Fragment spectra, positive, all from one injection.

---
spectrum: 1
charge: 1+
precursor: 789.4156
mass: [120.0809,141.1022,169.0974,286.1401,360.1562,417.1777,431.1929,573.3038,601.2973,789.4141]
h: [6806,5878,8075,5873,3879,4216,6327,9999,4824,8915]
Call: Ion formula probably C37H57N8O11+. Estimated probability 0.65. RT 210 s.
Peak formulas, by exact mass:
789.4141 = precursor
601.2973 = C29H41N6O8+
286.1401 = C12H20N3O5+
169.0974 = C8H13N2O2+
141.1022 = C7H13N2O+

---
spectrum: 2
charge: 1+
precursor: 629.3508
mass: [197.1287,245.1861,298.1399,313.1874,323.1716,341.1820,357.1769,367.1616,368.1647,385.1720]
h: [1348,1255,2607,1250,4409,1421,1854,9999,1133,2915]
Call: Ion formula probably C28H49N6O10+. Estimated probability 0.65. RT 213 s.
Peak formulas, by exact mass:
385.1720 = C16H25N4O7+
313.1874 = C14H25N4O4+
298.1399 = C13H20N3O5+
245.1861 = C12H25N2O3+
197.1287 = C10H17N2O2+

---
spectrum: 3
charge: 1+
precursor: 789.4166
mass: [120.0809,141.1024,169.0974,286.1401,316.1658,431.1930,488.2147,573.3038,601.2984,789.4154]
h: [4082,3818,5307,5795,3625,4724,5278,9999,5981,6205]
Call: Ion formula probably C37H57N8O11+. Estimated probability 0.65. RT 216 s.
Peak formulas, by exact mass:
789.4154 = precursor
601.2984 = C29H41N6O8+
316.1658 = C17H22N3O3+
286.1401 = C12H20N3O5+
169.0974 = C8H13N2O2+
141.1024 = C7H13N2O+

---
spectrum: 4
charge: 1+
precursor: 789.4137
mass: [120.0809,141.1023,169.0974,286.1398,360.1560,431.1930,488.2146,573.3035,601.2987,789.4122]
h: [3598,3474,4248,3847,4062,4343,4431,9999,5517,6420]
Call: Ion formula probably C37H57N8O11+. Estimated probability 0.65. RT 217 s.
Peak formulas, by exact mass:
789.4122 = precursor
601.2987 = C29H41N6O8+
286.1398 = C12H20N3O5+
169.0974 = C8H13N2O2+
141.1023 = C7H13N2O+

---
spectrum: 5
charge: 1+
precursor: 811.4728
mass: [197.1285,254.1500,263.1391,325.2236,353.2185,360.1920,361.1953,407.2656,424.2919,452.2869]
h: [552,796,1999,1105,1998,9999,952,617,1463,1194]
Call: Ion formula probably C41H63N8O9+. Estimated probability 0.76. RT 223 s.
Peak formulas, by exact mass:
360.1920 = C19H26N3O4+
263.1391 = C14H19N2O3+
254.1500 = C12H20N3O3+
197.1285 = C10H17N2O2+

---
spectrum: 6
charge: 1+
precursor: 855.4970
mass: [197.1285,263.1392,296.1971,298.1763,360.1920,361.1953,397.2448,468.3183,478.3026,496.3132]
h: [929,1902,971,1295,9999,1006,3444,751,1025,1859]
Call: Tentatively CC(C)C(NC(=O)C(NC(=O)C1CCCN1C(=O)C(N)C(C)O)C(C)C)C(=O)NC(C(=O)N1CCCC1C(=O)N1CCCC1C(=O)NC(Cc1ccccc1)C(=O)O)C(C)C or a related isomer (C43H66N8O10, [M+H]+). Class: Polypeptides. Estimated probability 0.62. RT 225 s.
Ranked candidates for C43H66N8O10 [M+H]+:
CC(C)C(NC(=O)C(NC(=O)C1CCCN1C(=O)C(N)C(C)O)C(C)C)C(=O)NC(C(=O)N1CCCC1C(=O)N1CCCC1C(=O)NC(Cc1ccccc1)C(=O)O)C(C)C: 62%
not listed: 38%
Peak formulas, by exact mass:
360.1920 = C19H26N3O4+
298.1763 = C14H24N3O4+
296.1971 = C15H26N3O3+
263.1392 = C14H19N2O3+
197.1285 = C10H17N2O2+

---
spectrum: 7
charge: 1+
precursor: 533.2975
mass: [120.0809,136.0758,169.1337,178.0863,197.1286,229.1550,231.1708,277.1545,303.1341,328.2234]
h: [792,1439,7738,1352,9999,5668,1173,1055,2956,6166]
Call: Ion C27H41N4O7+, likely [M+H]+ of C27H40N4O7; structure open. Estimated probability 0.84. RT 230 s.
Peak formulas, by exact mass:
328.2234 = C16H30N3O4+
303.1341 = C16H19N2O4+
277.1545 = C15H21N2O3+
231.1708 = C11H23N2O3+
229.1550 = C11H21N2O3+
197.1286 = C10H17N2O2+
178.0863 = C10H12NO2+
169.1337 = C9H17N2O+
136.0758 = C8H10NO+

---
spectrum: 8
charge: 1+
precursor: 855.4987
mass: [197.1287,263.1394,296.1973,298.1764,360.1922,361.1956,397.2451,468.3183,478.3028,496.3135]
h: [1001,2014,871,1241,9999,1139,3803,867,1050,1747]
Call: Tentatively CC(C)C(NC(=O)C(NC(=O)C1CCCN1C(=O)C(N)C(C)O)C(C)C)C(=O)NC(C(=O)N1CCCC1C(=O)N1CCCC1C(=O)NC(Cc1ccccc1)C(=O)O)C(C)C or a related isomer (C43H66N8O10, [M+H]+). Class: Polypeptides. Estimated probability 0.62. RT 230 s.
Ranked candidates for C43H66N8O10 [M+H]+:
CC(C)C(NC(=O)C(NC(=O)C1CCCN1C(=O)C(N)C(C)O)C(C)C)C(=O)NC(C(=O)N1CCCC1C(=O)N1CCCC1C(=O)NC(Cc1ccccc1)C(=O)O)C(C)C: 62%
not listed: 38%
Peak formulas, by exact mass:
298.1764 = C14H24N3O4+
296.1973 = C15H26N3O3+
263.1394 = C14H19N2O3+
197.1287 = C10H17N2O2+

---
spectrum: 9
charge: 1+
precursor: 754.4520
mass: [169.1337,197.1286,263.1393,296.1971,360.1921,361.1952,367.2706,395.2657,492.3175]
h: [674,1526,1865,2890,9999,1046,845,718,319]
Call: Ion C39H60N7O8+, likely [M+H]+ of C39H59N7O8; structure open. Class: Polypeptides. Estimated probability 0.88. RT 232 s.
Ranked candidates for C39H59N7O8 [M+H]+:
CC(C)C(N)C(=O)N1CCCC1C(=O)NC(C(=O)NC(C(=O)N1CCCC1C(=O)N1CCCC1C(=O)NC(Cc1ccccc1)C(=O)O)C(C)C)C(C)C (in silico): 12%
not listed: 88%
Peak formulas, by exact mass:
296.1971 = C15H26N3O3+
263.1393 = C14H19N2O3+
197.1286 = C10H17N2O2+
169.1337 = C9H17N2O+

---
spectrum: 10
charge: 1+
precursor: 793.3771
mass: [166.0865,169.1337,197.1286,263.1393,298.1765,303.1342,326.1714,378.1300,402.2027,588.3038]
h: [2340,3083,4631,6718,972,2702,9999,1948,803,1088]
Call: Ion formula probably C38H54N6NaO11+. This ion alone may not settle the call. Estimated probability 0.57. RT 238 s.
Peak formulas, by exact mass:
402.2027 = C21H28N3O5+
378.1300 = C17H20N3O7+
326.1714 = C15H24N3O5+
298.1765 = C14H24N3O4+
263.1393 = C14H19N2O3+
197.1286 = C10H17N2O2+
169.1337 = C9H17N2O+
166.0865 = C9H12NO2+

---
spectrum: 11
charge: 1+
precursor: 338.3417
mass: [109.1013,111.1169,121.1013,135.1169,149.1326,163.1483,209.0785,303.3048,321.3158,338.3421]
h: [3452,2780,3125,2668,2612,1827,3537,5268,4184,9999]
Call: Tentatively the lipid FA 22:1 amide (C22H43NO, [M+H]+). Estimated probability 0.58. RT 486 s.
Peak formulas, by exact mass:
338.3421 = precursor
321.3158 = C22H41O+ loss of NH3
303.3048 = C22H39+ loss of H2O + NH3
163.1483 = C12H19+
149.1326 = C11H17+
135.1169 = C10H15+
121.1013 = C9H13+
111.1169 = C8H15+
109.1013 = C8H13+

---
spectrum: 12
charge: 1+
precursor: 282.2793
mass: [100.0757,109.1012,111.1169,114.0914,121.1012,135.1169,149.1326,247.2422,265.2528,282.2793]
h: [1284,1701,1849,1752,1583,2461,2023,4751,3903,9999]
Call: Tentatively the lipid FA 18:1 amide (C18H35NO, [M+H]+). Estimated probability 0.52. RT 495 s.
Peak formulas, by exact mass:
282.2793 = precursor
265.2528 = C18H33O+ loss of NH3
247.2422 = C18H31+ loss of H2O + NH3
149.1326 = C11H17+
135.1169 = C10H15+
121.1012 = C9H13+
114.0914 = C6H12NO+
111.1169 = C8H15+
109.1012 = C8H13+
100.0757 = C5H10NO+

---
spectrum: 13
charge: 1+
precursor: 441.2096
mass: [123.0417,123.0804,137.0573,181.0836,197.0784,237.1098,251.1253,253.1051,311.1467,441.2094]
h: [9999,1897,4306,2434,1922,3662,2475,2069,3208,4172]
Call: Ion C20H34NaO9+, likely [M+Na]+ of C20H34O9; structure open. Estimated probability 0.85. RT 498 s.
Peak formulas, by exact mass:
441.2094 = precursor
311.1467 = C14H24NaO6+
253.1051 = C11H18NaO5+
251.1253 = C12H20NaO4+
237.1098 = C11H18NaO4+
197.0784 = C8H14NaO4+
181.0836 = C8H14NaO3+
137.0573 = C6H10NaO2+
123.0804 = C8H11O+
123.0417 = C5H8NaO2+

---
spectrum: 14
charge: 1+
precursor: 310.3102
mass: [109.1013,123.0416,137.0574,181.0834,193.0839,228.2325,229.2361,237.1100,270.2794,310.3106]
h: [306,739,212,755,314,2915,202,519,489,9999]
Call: Ion formula probably C20H40NO+. Estimated probability 0.63. RT 509 s.
Peak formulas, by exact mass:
310.3106 = precursor
270.2794 = C17H36NO+ loss of C3H4
228.2325 = C14H30NO+ loss of C6H10
109.1013 = C8H13+

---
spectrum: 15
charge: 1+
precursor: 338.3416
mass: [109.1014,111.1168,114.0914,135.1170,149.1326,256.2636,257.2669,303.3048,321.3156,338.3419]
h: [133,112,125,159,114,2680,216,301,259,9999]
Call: Ion C22H44NO+, likely [M+H]+ of C22H43NO; structure open. Class: Fatty Acyls. Estimated probability 0.91. RT 528 s.
Peak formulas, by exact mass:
338.3419 = precursor
321.3156 = C22H41O+ loss of NH3
303.3048 = C22H39+ loss of H2O + NH3
256.2636 = C16H34NO+ loss of C6H10
149.1326 = C11H17+
135.1170 = C10H15+
114.0914 = C6H12NO+
111.1168 = C8H15+
109.1014 = C8H13+

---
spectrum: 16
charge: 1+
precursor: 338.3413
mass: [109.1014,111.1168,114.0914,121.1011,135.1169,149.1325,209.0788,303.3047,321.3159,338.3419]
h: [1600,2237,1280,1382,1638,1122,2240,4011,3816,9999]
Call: Tentatively the lipid FA 22:1 amide (C22H43NO, [M+H]+). Estimated probability 0.58. RT 548 s.
Peak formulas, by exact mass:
338.3419 = precursor
321.3159 = C22H41O+ loss of NH3
303.3047 = C22H39+ loss of H2O + NH3
149.1325 = C11H17+
135.1169 = C10H15+
121.1011 = C9H13+
114.0914 = C6H12NO+
111.1168 = C8H15+
109.1014 = C8H13+

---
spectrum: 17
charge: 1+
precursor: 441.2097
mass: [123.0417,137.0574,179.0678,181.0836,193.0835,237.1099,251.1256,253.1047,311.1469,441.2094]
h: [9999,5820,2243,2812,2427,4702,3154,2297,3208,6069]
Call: Ion C20H34NaO9+, likely [M+Na]+ of C20H34O9; structure open. Estimated probability 0.86. RT 560 s.
Peak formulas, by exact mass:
441.2094 = precursor
311.1469 = C14H24NaO6+
253.1047 = C11H18NaO5+
251.1256 = C12H20NaO4+
237.1099 = C11H18NaO4+
193.0835 = C9H14NaO3+
181.0836 = C8H14NaO3+
179.0678 = C8H12NaO3+
137.0574 = C6H10NaO2+
123.0417 = C5H8NaO2+

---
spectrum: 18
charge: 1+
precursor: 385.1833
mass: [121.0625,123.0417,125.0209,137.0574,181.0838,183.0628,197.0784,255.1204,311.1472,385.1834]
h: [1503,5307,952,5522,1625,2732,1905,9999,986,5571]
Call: Ion formula probably C17H30NaO8+. Estimated probability 0.60. RT 566 s.
Peak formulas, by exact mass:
385.1834 = precursor
311.1472 = C14H24NaO6+ loss of C3H6O2
255.1204 = C11H20NaO5+
197.0784 = C8H14NaO4+
183.0628 = C7H12NaO4+
181.0838 = C8H14NaO3+
137.0574 = C6H10NaO2+
125.0209 = C4H6NaO3+
123.0417 = C5H8NaO2+
121.0625 = C6H10NaO+

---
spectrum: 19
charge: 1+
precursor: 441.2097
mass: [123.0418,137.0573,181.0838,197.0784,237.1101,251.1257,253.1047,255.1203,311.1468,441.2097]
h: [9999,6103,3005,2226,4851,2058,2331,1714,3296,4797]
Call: Ion C20H34NaO9+, likely [M+Na]+ of C20H34O9; structure open. Estimated probability 0.84. RT 568 s.
Peak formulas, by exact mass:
441.2097 = precursor
311.1468 = C14H24NaO6+
255.1203 = C11H20NaO5+
253.1047 = C11H18NaO5+
251.1257 = C12H20NaO4+
237.1101 = C11H18NaO4+
197.0784 = C8H14NaO4+
181.0838 = C8H14NaO3+
137.0573 = C6H10NaO2+
123.0418 = C5H8NaO2+

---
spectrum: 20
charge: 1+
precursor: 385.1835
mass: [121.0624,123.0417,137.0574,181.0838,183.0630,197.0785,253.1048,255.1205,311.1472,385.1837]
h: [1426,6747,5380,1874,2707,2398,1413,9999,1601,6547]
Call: Ion formula probably C17H30NaO8+. Estimated probability 0.60. RT 573 s.
Peak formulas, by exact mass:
385.1837 = precursor
311.1472 = C14H24NaO6+ loss of C3H6O2
255.1205 = C11H20NaO5+
253.1048 = C11H18NaO5+
197.0785 = C8H14NaO4+
183.0630 = C7H12NaO4+
181.0838 = C8H14NaO3+
137.0574 = C6H10NaO2+
123.0417 = C5H8NaO2+
121.0624 = C6H10NaO+

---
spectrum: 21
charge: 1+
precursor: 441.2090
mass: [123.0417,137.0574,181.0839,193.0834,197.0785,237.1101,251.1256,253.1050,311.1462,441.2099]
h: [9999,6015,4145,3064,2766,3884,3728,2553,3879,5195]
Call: Ion C20H34NaO9+, likely [M+Na]+ of C20H34O9; structure open. Estimated probability 0.86. RT 578 s.
Peak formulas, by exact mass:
441.2099 = precursor
311.1462 = C14H24NaO6+
253.1050 = C11H18NaO5+
251.1256 = C12H20NaO4+
237.1101 = C11H18NaO4+
197.0785 = C8H14NaO4+
193.0834 = C9H14NaO3+
181.0839 = C8H14NaO3+
137.0574 = C6H10NaO2+
123.0417 = C5H8NaO2+

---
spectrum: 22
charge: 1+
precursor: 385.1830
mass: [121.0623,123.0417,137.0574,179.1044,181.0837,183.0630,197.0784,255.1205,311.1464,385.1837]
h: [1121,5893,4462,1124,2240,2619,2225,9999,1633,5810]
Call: Ion formula probably C17H30NaO8+. Estimated probability 0.60. RT 583 s.
Peak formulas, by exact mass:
385.1837 = precursor
311.1464 = C14H24NaO6+ loss of C3H6O2
255.1205 = C11H20NaO5+
197.0784 = C8H14NaO4+
183.0630 = C7H12NaO4+
181.0837 = C8H14NaO3+
179.1044 = C9H16NaO2+
137.0574 = C6H10NaO2+
123.0417 = C5H8NaO2+
121.0623 = C6H10NaO+

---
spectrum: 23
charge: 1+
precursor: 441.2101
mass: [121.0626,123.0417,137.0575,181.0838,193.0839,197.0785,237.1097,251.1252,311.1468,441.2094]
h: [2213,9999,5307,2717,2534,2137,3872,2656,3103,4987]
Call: Ion C20H34NaO9+, likely [M+Na]+ of C20H34O9; structure open. Estimated probability 0.86. RT 588 s.
Peak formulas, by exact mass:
441.2094 = precursor
311.1468 = C14H24NaO6+
251.1252 = C12H20NaO4+
237.1097 = C11H18NaO4+
197.0785 = C8H14NaO4+
193.0839 = C9H14NaO3+
181.0838 = C8H14NaO3+
137.0575 = C6H10NaO2+
123.0417 = C5H8NaO2+
121.0626 = C6H10NaO+

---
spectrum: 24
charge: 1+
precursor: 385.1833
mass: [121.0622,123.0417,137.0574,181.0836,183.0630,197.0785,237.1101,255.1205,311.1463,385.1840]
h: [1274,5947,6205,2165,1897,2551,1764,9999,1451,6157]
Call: Ion formula probably C17H30NaO8+. Estimated probability 0.60. RT 589 s.
Peak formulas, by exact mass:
385.1840 = precursor
311.1463 = C14H24NaO6+ loss of C3H6O2
255.1205 = C11H20NaO5+
237.1101 = C11H18NaO4+
197.0785 = C8H14NaO4+
183.0630 = C7H12NaO4+
181.0836 = C8H14NaO3+
137.0574 = C6H10NaO2+
123.0417 = C5H8NaO2+
121.0622 = C6H10NaO+

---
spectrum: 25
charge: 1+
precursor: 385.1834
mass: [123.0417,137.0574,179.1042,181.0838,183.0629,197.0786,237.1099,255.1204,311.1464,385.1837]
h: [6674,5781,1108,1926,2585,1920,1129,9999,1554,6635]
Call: Ion formula probably C17H30NaO8+. Estimated probability 0.60. RT 594 s.
Peak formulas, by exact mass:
385.1837 = precursor
311.1464 = C14H24NaO6+ loss of C3H6O2
255.1204 = C11H20NaO5+
237.1099 = C11H18NaO4+
197.0786 = C8H14NaO4+
183.0629 = C7H12NaO4+
181.0838 = C8H14NaO3+
179.1042 = C9H16NaO2+
137.0574 = C6H10NaO2+
123.0417 = C5H8NaO2+

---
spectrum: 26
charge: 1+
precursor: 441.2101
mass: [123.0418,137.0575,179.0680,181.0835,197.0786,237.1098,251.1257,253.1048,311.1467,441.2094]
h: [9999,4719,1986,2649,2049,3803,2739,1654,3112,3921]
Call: Ion C20H34NaO9+, likely [M+Na]+ of C20H34O9; structure open. Estimated probability 0.86. RT 594 s.
Peak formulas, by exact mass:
441.2094 = precursor
311.1467 = C14H24NaO6+
253.1048 = C11H18NaO5+
251.1257 = C12H20NaO4+
237.1098 = C11H18NaO4+
197.0786 = C8H14NaO4+
181.0835 = C8H14NaO3+
179.0680 = C8H12NaO3+
137.0575 = C6H10NaO2+
123.0418 = C5H8NaO2+

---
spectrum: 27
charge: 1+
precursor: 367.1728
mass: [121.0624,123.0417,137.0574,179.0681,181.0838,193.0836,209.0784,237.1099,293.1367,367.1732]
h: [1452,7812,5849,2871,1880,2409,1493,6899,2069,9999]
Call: Ion C17H28NaO7+, likely [M+Na]+ of C17H28O7; structure open. Estimated probability 0.83. RT 594 s.
Peak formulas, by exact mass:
367.1732 = precursor
293.1367 = C14H22NaO5+ loss of C3H6O2
237.1099 = C11H18NaO4+
209.0784 = C9H14NaO4+
193.0836 = C9H14NaO3+
181.0838 = C8H14NaO3+
179.0681 = C8H12NaO3+
137.0574 = C6H10NaO2+
123.0417 = C5H8NaO2+
121.0624 = C6H10NaO+

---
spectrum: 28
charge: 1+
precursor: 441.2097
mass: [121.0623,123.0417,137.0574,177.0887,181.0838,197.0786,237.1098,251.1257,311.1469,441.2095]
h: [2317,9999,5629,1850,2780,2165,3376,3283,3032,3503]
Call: Ion C20H34NaO9+, likely [M+Na]+ of C20H34O9; structure open. Estimated probability 0.85. RT 599 s.
Peak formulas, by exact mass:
441.2095 = precursor
311.1469 = C14H24NaO6+
251.1257 = C12H20NaO4+
237.1098 = C11H18NaO4+
197.0786 = C8H14NaO4+
181.0838 = C8H14NaO3+
177.0887 = C9H14NaO2+
137.0574 = C6H10NaO2+
123.0417 = C5H8NaO2+
121.0623 = C6H10NaO+

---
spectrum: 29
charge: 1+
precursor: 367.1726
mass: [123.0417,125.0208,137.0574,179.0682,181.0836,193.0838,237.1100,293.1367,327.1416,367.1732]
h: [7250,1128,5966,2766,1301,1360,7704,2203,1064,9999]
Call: Ion C17H28NaO7+, likely [M+Na]+ of C17H28O7; structure open. Estimated probability 0.83. RT 604 s.
Peak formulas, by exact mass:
367.1732 = precursor
327.1416 = C14H24NaO7+ loss of C3H4
293.1367 = C14H22NaO5+ loss of C3H6O2
237.1100 = C11H18NaO4+
193.0838 = C9H14NaO3+
181.0836 = C8H14NaO3+
179.0682 = C8H12NaO3+
137.0574 = C6H10NaO2+
125.0208 = C4H6NaO3+
123.0417 = C5H8NaO2+

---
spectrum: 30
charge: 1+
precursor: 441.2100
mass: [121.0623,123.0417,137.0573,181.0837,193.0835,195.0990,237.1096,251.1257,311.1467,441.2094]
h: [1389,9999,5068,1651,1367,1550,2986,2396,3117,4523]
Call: Ion C20H34NaO9+, likely [M+Na]+ of C20H34O9; structure open. Estimated probability 0.86. RT 605 s.
Peak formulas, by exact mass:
441.2094 = precursor
311.1467 = C14H24NaO6+
251.1257 = C12H20NaO4+
237.1096 = C11H18NaO4+
195.0990 = C9H16NaO3+
193.0835 = C9H14NaO3+
181.0837 = C8H14NaO3+
137.0573 = C6H10NaO2+
123.0417 = C5H8NaO2+
121.0623 = C6H10NaO+

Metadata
Species: Bacillus sp. BK450
Mass spectrometer: Q Exactive
Sample: extract: methanol-water (1:1); strain: Bacillus sp. BK450; method: C18 reverse phase, positive mode, Q Exactive; medium: R2A; material: culture supernatant
Data set: Populus trees 153 microbial isolates
